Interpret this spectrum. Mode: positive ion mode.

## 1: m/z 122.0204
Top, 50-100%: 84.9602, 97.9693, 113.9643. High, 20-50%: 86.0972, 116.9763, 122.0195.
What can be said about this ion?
Reads as inorganic or metal-containing ion. RT 1.9 min.

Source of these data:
Instrument: maXis
Study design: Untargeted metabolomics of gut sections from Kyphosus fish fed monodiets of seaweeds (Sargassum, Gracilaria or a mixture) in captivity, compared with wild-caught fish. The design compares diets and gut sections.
Run type: blank
Project: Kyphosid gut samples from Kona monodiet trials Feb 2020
Keywords: fish, seaweed, digestion, metabolomics
